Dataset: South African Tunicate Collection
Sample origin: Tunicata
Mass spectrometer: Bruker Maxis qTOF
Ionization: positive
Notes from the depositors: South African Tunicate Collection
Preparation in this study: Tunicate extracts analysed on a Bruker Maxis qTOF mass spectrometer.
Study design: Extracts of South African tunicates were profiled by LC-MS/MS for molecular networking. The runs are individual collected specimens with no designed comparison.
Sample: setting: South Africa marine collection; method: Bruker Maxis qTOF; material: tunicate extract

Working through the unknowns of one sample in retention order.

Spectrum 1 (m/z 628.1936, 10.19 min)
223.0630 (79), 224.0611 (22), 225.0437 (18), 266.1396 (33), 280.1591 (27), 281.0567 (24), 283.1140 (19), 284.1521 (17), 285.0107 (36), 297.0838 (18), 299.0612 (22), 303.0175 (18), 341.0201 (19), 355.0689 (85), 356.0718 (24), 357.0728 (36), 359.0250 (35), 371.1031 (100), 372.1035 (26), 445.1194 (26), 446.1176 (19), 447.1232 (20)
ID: Reads as siloxane background ion. A better scan would help confirm this.

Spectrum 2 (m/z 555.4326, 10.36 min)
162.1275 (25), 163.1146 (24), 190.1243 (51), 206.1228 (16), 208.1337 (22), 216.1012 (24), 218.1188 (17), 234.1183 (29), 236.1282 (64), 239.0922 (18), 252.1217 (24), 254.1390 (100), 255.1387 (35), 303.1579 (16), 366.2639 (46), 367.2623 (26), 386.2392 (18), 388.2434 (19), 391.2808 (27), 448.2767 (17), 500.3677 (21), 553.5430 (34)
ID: Best ion formula, uncertain: C31H59N2O6+. This ion alone may not settle the call.
Peaks:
- m/z 391.2808 C19H39N2O6+
- m/z 367.2623 C20H35N2O4+
- m/z 366.2639 C21H36NO4+
- m/z 255.1387 C17H19O2+
- m/z 254.1390 C13H20NO4+
- m/z 252.1217 C13H18NO4+
- m/z 239.0922 C12H15O5+
- m/z 236.1282 C13H18NO3+
- m/z 218.1188 C13H16NO2+
- m/z 216.1012 C13H14NO2+
- m/z 208.1337 C12H18NO2+
- m/z 190.1243 C12H16NO+
- m/z 162.1275 C11H16N+

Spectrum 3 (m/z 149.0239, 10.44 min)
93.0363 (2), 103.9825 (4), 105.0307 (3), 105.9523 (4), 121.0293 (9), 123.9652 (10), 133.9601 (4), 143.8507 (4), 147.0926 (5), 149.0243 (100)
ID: Reads as inorganic or metal-containing ion.

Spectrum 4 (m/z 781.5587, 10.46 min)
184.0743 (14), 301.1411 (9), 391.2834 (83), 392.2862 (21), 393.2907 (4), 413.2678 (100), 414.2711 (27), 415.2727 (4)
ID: Composition C44H79NO8P+; not identified further. What was isolated is the M+1 isotope of that ion.

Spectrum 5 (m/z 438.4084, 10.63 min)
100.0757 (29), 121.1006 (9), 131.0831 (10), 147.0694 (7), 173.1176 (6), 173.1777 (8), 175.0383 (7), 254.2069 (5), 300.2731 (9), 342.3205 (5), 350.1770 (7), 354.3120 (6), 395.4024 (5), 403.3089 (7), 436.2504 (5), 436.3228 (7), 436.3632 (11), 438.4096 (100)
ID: Precursor loses HNCO to 395.4024. Small ions: 173.1777 C8H21N4+.

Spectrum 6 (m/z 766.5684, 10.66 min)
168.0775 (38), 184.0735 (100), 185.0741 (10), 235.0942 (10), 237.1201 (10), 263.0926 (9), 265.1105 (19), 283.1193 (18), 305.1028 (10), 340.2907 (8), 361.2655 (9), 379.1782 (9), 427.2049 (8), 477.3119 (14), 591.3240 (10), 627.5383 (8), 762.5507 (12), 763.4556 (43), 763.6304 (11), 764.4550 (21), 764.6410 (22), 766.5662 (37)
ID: Best ion formula, uncertain: C44H81NO7P+. A better scan would help confirm this.
Peaks:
- m/z 627.5383 C41H71O4+
- m/z 477.3119 C28H46O4P+
- m/z 184.0735 C5H15NO4P+
- m/z 168.0775 C5H15NO3P+

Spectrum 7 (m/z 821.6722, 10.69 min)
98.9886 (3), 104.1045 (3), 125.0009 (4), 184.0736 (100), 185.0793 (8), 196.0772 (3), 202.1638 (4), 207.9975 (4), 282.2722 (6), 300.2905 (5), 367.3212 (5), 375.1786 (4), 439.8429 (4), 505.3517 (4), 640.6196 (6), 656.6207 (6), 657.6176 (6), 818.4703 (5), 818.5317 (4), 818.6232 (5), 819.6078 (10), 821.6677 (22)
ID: Ion C45H94N2O8P+, likely [M+H]+ of C45H93N2O8P; structure open. Likely class: Glycerophospholipids.
Peaks:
- m/z 821.6677 C45H94N2O8P+ (precursor)
- m/z 656.6207 C40H82NO5+
- m/z 367.3212 C23H43O3+
- m/z 300.2905 C18H38NO2+
- m/z 184.0736 C5H15NO4P+

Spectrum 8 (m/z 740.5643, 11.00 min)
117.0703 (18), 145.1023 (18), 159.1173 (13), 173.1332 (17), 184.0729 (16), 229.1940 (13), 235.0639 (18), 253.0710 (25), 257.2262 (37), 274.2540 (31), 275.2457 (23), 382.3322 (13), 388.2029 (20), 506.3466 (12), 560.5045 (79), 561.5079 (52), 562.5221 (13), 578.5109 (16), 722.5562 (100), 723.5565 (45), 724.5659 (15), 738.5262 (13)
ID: Ion C42H78NO9+, likely [M+H]+ of C42H77NO9; structure open.
Peaks:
- m/z 722.5562 C42H76NO8+
- m/z 578.5109 C36H68NO4+
- m/z 562.5221 C36H68NO3+
- m/z 560.5045 C36H66NO3+
- m/z 382.3322 C23H44NO3+
- m/z 274.2540 C19H32N+
- m/z 257.2262 C19H29+
- m/z 253.0710 C12H13O6+
- m/z 229.1940 C17H25+
- m/z 173.1332 C13H17+
- m/z 159.1173 C12H15+
- m/z 145.1023 C11H13+
- m/z 117.0703 C9H9+

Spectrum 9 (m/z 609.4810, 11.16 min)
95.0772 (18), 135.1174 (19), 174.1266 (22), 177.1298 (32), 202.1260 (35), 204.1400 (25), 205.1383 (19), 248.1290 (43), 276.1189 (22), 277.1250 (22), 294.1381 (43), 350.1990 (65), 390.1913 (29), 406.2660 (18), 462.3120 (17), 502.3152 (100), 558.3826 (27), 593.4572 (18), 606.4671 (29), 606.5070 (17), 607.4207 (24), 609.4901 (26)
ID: Small ions: 135.1174 C10H15+.

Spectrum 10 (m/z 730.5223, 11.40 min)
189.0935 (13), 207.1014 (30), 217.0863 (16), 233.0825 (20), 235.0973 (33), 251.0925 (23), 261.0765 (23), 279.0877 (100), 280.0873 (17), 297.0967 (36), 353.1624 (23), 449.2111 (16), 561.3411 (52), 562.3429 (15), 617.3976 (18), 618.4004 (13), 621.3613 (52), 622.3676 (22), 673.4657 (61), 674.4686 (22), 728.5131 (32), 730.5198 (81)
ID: Tentative formulas, best first: C43H72NO8+ 0.17.

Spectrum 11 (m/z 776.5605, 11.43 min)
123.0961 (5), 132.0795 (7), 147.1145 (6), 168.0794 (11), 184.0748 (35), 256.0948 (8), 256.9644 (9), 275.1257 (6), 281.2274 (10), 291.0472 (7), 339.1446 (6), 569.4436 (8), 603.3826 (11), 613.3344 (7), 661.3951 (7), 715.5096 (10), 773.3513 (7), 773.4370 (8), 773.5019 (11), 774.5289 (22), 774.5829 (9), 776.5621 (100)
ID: Best ion formula, uncertain: C45H79NO7P+.
Peaks:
- m/z 776.5621 C45H79NO7P+ (precursor)
- m/z 715.5096 C43H72O6P+
- m/z 603.3826 C35H56O6P+
- m/z 281.2274 C21H29+
- m/z 275.1257 C9H24O7P+
- m/z 256.0948 C8H19NO6P+
- m/z 168.0794 C5H15NO3P+

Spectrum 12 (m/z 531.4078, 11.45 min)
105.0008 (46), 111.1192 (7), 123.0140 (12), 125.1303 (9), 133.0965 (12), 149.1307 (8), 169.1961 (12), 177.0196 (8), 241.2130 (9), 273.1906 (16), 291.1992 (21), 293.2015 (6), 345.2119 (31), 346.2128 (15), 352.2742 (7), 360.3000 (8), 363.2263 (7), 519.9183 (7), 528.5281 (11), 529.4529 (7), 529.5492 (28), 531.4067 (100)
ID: [M+H]+ of C30H58O5S; probably CCCCCCCCCCCCOC(=O)CCSCCC(=O)OCCCCCCC(O)CCCCC or a near isomer.

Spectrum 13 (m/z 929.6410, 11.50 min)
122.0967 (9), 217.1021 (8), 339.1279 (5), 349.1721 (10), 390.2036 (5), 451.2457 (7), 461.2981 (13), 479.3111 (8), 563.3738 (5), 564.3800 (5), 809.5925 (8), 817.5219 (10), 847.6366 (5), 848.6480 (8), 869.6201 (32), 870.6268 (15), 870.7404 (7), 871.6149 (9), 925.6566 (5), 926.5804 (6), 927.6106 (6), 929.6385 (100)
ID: Precursor loses C2H4O2 to 869.6201. Small ions: 122.0967 C8H12N+.

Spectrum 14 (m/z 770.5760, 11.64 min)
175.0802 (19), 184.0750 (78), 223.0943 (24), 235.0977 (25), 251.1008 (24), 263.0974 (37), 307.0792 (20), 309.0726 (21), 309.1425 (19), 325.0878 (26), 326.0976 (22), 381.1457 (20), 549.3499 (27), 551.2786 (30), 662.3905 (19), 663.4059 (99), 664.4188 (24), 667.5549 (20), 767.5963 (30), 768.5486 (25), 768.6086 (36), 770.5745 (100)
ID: Best ion formula, uncertain: C43H81NO8P+. A better scan would help confirm this.

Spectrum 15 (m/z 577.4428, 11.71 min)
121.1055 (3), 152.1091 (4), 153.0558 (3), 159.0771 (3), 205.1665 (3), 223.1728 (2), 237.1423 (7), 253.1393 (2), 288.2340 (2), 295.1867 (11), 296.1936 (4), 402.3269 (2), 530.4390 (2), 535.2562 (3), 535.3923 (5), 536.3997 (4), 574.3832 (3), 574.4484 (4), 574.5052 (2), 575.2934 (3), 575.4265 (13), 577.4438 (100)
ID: Best ion formula, uncertain: C35H61O6+. A better scan would help confirm this.

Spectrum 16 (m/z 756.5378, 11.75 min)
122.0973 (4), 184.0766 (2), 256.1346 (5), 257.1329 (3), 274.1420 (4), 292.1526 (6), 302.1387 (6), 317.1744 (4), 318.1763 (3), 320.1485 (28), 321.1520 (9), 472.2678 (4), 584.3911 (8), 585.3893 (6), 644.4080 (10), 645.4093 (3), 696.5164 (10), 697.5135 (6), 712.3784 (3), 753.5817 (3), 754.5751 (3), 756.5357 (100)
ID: Precursor loses C2H4O2 to 696.5164. Small ions: 122.0973 C8H12N+.

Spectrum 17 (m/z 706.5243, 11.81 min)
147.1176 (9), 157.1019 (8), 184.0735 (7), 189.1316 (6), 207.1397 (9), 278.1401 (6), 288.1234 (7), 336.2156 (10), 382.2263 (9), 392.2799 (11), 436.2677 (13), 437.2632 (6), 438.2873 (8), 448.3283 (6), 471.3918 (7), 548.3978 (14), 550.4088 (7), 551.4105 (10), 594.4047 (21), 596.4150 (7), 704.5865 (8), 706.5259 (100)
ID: Tentative formulas, best first: C41H72NO8+ 0.68. If right, neutral C41H71NO8, [M+H]+. Under C41H72NO8+: assigned ions: 596.4150 C33H58NO8+, 594.4047 C33H56NO8+, 550.4088 C32H56NO6+, 548.3978 C32H54NO6+, 448.3283 C23H46NO7+, 438.2873 C24H40NO6+, 436.2677 C24H38NO6+, 392.2799 C23H38NO4+, 382.2263 C20H32NO6+, 336.2156 C19H30NO4+, 288.1234 C16H18NO4+, 278.1401 C15H20NO4+, 207.1397 C13H19O2+, 157.1019 C12H13+, 147.1176 C11H15+.

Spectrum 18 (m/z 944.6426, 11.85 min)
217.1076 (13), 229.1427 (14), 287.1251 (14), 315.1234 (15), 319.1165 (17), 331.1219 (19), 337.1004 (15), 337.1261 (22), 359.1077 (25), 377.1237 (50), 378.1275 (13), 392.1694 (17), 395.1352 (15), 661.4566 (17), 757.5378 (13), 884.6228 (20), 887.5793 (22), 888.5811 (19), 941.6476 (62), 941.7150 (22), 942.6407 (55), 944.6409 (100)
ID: Precursor loses C4H8 to 888.5811, C2H4O2 to 884.6228.

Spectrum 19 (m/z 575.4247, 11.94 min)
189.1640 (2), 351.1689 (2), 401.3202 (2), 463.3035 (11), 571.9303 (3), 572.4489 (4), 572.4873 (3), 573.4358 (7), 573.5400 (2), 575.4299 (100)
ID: Best ion formula, uncertain: C33H60NaO6+. A better scan would help confirm this.

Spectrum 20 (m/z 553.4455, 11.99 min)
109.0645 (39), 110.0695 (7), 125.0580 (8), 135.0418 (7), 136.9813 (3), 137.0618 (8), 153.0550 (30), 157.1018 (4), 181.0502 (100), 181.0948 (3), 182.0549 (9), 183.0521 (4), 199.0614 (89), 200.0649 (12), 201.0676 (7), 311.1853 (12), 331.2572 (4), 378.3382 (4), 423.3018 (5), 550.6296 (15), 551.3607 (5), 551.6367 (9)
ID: Best ion formula, uncertain: C33H61O6+. This ion alone may not settle the call.
Peaks:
- m/z 311.1853 C17H27O5+
- m/z 199.0614 C9H11O5+
- m/z 181.0502 C9H9O4+
- m/z 153.0550 C8H9O3+
- m/z 109.0645 C7H9O+

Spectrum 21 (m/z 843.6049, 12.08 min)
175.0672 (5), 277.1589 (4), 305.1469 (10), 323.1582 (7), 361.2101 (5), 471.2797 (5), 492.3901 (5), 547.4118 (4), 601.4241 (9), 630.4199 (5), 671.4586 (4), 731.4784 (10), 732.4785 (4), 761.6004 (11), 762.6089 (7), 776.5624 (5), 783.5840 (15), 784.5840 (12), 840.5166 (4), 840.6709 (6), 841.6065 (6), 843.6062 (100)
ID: Precursor loses C2H4O2 to 783.5840.

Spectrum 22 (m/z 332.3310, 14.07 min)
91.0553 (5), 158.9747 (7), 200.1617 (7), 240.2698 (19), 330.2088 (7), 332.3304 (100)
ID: [M]+ of C23H42N; a weak lead is Benzyl-dimethyl-tetradecylammonium, CCCCCCCCCCCCCC[N+](C)(C)Cc1ccccc1 or something close to it.
Peaks:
- m/z 332.3304 C23H42N+ (precursor)
- m/z 240.2698 C16H34N+
- m/z 91.0553 C7H7+
Possible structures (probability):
- Benzyl-dimethyl-tetradecylammonium, CCCCCCCCCCCCCC[N+](C)(C)Cc1ccccc1 as [M]+, p=55%
- Piptamine(antibiotic), CCCCCCCCCCCCCCCN(C)Cc1ccccc1 as [M+H]+, p=4%
- N-benzylhexadecan-1-amine, CCCCCCCCCCCCCCCCNCc1ccccc1 as [M+H]+, p=4%
- none of these, p=37%

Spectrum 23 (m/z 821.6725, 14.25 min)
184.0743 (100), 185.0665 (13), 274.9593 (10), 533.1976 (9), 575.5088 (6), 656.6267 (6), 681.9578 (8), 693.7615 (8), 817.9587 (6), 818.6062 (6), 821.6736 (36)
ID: Best ion formula, uncertain: C45H94N2O8P+.
Peaks:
- m/z 821.6736 C45H94N2O8P+ (precursor)
- m/z 184.0743 C5H15NO4P+

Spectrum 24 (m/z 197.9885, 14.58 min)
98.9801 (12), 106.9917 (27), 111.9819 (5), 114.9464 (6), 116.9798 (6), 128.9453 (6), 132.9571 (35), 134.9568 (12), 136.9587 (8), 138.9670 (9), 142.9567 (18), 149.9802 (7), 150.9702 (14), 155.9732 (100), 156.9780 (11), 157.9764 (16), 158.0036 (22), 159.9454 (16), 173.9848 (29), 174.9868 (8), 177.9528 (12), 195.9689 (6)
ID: Reads as inorganic or metal-containing ion.
